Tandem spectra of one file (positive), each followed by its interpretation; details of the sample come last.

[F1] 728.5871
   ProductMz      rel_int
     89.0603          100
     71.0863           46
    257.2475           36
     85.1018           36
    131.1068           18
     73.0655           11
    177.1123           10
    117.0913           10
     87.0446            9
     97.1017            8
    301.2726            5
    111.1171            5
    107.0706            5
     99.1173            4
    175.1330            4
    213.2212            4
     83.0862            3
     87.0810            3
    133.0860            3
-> Fragments: 257.2475 C16H33O2+, 131.1068 C7H15O2+, 85.1018 C6H13+, 71.0863 C5H11+. [M+NH4]+ of C38H78O11; a weak lead is CCCCCCCCCCCCOCC(C)OCC(C)OCC(C)OCC(C)OCC(C)OCC(C)OCCOCCOCCOCCO or something close to it. Likely class: Organooxygen compounds. Eluted at 892 s.

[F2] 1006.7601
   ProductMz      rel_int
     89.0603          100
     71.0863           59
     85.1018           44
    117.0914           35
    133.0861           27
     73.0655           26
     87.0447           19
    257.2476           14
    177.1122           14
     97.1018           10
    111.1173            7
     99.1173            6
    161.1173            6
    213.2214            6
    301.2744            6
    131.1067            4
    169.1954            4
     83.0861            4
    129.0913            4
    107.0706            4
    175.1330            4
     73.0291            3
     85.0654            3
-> By mass alone: 133.0861 C6H13O3+, 117.0914 C6H13O2+, 89.0603 C4H9O2+, 85.1018 C6H13+, 71.0863 C5H11+. Possible markers: 133.0861 (polyethylene glycol unit), 89.0603 (polyethylene glycol unit). Eluted at 893 s.

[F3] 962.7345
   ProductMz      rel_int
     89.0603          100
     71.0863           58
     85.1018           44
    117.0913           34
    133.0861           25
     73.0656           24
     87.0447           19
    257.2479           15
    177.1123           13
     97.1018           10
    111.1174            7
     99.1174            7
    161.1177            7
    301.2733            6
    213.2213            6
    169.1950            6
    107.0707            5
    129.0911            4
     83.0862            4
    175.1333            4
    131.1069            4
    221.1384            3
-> Best ion formula, uncertain: C49H104NO16+. Eluted at 894 s.

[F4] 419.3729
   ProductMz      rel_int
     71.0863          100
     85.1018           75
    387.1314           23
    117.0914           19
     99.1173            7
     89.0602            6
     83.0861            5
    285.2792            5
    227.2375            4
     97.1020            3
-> Fragments: 85.1018 C6H13+, 71.0863 C5H11+. [M+H]+ of C24H50O5; a weak lead is CCCCCCCCCCCCOCC(C)OCC(C)OCC(C)OCC(C)O or something close to it. Likely class: Organooxygen compounds. Eluted at 895 s.
Chance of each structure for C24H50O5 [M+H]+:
  36% CCCCCCCCCCCCOCC(C)OCC(C)OCC(C)OCC(C)O
  10% 2-[2-[2-(2-dodecoxypropoxy)propoxy]propoxy]propan-1-ol, CCCCCCCCCCCCOC(C)COC(C)COC(C)COC(C)CO
  54% something else

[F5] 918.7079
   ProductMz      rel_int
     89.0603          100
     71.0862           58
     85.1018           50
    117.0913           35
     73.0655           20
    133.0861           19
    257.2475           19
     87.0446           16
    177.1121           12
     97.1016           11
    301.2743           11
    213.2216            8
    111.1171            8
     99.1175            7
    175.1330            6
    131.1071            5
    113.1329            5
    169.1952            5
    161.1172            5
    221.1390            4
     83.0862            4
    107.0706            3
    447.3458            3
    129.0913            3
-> By mass alone: 117.0913 C6H13O2+, 89.0603 C4H9O2+, 85.1018 C6H13+, 73.0655 C4H9O+, 71.0862 C5H11+. Possible markers: 89.0603 (polyethylene glycol unit). Eluted at 896 s.

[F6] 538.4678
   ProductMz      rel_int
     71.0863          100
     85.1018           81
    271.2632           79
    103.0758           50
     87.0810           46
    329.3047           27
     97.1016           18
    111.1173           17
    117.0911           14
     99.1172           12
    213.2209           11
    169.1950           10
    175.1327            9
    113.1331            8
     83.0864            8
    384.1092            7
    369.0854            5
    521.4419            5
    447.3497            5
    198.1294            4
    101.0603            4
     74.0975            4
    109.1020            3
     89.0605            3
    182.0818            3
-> Likely formula C29H60O7 ([M+NH4]+, ion C29H64NO7+). Likely class: Organooxygen compounds. Eluted at 898 s.

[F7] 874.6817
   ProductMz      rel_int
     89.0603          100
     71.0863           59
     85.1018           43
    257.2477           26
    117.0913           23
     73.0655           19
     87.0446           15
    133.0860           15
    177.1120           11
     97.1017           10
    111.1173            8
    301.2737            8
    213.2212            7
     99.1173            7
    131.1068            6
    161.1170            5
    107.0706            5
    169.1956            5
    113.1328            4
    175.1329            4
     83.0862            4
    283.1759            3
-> Likely formula C45H92O14 ([M+NH4]+, ion C45H96NO14+). Eluted at 898 s.

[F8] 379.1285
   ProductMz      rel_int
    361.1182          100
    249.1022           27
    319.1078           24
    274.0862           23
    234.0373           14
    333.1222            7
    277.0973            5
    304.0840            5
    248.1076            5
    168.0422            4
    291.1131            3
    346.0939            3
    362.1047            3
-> Mass differences fit H2O to 361.1182, C2H4O2 to 319.1078. Likely formula C21H18N2O5 ([M+H]+, ion C21H19N2O5+). Eluted at 901 s.

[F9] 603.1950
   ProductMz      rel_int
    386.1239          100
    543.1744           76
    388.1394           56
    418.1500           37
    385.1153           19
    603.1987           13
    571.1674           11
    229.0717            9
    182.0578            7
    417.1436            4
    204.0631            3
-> Mass differences fit C2H4O2 to 543.1744. Candidate ion formulas, none certain: C30H32N2NaO10+, score 0.34. Eluted at 904 s.

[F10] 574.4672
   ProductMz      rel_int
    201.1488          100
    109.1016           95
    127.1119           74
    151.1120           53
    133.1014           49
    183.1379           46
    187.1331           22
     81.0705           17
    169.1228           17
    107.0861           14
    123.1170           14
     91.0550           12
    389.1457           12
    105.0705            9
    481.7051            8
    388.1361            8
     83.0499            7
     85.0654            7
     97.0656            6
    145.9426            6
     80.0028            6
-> By mass alone: 151.1120 C10H15O+, 133.1014 C10H13+, 127.1119 C8H15O+, 109.1016 C8H13+, 81.0705 C6H9+. Candidate ion formulas, none certain: C32H64NO7+, score 0.83. Eluted at 905 s.

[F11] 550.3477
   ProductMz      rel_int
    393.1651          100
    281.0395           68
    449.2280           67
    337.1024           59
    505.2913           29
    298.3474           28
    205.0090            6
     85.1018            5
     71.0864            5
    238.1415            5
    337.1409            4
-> Mass differences fit C2H7N to 505.2913. By mass alone: 85.1018 C6H13+. Eluted at 906 s.

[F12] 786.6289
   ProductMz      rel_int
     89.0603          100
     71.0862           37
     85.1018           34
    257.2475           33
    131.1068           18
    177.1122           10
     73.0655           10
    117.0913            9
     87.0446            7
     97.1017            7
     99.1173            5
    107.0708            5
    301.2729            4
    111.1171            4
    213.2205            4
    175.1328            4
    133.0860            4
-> Likely formula C41H84O12 ([M+NH4]+, ion C41H88NO12+). Likely class: Organooxygen compounds. Eluted at 908 s.
Chance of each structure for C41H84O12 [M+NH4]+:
  45% CCCCCCCCCCCCOCCOCCOCCOCCOCCOCCOCCOCCOCCOCCOCCOCCCCCCC
  10% CCCCCCCCCCCCCCCCOCCOCCOCCOCCOCCOCCOCCOCCOCCOCCOCCOC(C)C
  45% something else

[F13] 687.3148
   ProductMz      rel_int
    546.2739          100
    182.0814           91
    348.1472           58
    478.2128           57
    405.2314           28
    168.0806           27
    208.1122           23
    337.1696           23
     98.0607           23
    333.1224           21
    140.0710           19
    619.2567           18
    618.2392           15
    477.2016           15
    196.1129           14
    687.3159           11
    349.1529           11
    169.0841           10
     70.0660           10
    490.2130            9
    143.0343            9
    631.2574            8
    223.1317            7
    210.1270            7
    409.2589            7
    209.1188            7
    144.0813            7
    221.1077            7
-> By mass alone: 144.0813 C10H10N+, 143.0343 C6H7O4+, 140.0710 C7H10NO2+, 98.0607 C5H8NO+. Eluted at 917 s.

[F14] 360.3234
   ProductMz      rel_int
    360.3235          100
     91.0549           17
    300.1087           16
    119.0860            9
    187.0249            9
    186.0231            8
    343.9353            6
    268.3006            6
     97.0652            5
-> Composition C22H43NNaO+; not identified further. Another ion of the same compound would help confirm this. Eluted at 918 s.

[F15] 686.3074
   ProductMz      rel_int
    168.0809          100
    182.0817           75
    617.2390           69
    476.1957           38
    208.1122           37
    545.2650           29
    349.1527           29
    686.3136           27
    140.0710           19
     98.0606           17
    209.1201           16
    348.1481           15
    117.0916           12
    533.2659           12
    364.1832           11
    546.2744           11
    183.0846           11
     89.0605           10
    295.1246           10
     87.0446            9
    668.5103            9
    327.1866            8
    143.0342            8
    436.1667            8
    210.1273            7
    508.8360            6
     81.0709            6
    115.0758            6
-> By mass alone: 140.0710 C7H10NO2+, 117.0916 C6H13O2+, 98.0606 C5H8NO+, 89.0605 C4H9O2+, 87.0446 C4H7O2+. Candidate ion formulas, none certain: C38H44N3O9+, score 0.14. Eluted at 918 s.

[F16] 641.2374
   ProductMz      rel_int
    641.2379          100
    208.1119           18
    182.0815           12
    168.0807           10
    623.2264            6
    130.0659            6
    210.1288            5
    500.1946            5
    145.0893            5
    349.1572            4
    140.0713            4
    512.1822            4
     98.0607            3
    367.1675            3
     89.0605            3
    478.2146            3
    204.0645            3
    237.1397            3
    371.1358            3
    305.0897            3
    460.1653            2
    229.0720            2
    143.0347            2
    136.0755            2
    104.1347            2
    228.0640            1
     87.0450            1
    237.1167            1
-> By mass alone: 143.0347 C6H7O4+, 140.0713 C7H10NO2+, 130.0659 C9H8N+, 98.0607 C5H8NO+. Possible markers: 130.0659 (indole methylene). Eluted at 920 s.

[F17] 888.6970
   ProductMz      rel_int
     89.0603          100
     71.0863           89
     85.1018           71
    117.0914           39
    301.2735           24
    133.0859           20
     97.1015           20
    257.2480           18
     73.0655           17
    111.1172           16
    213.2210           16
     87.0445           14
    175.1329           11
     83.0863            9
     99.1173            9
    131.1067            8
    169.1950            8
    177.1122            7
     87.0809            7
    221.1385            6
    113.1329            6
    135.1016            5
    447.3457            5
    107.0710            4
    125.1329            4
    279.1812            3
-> Peaks explained: 89.0603 C4H9O2+, 85.1018 C6H13+, 71.0863 C5H11+. Likely formula C46H94O14 ([M+NH4]+, ion C46H98NO14+). Eluted at 922 s.

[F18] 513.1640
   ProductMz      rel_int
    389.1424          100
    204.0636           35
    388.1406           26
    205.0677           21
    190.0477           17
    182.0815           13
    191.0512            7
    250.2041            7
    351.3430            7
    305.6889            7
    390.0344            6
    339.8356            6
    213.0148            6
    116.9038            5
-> Best ion formula, uncertain: C27H26N2NaO7+. Another ion of the same compound would help confirm this. Eluted at 922 s.

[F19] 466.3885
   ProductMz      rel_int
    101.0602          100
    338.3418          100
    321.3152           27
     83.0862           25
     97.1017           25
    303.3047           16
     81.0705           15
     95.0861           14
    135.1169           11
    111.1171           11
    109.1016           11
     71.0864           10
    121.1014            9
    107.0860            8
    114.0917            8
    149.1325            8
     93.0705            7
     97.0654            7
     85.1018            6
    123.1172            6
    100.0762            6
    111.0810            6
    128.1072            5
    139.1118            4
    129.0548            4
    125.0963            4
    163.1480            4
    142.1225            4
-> Best ion formula, uncertain: C28H52NO4+. Eluted at 928 s.

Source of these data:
Species named by the depositors: Streptomyces
Instrument: Q Exactive
Study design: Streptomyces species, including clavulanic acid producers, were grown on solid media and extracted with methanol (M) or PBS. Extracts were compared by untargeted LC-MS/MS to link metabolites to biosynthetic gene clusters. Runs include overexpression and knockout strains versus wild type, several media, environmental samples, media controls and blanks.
Genotype: wild type
Extract: methanol
Data set: Comparative genomics metabolomics analysis of Streptomyces species
Accession: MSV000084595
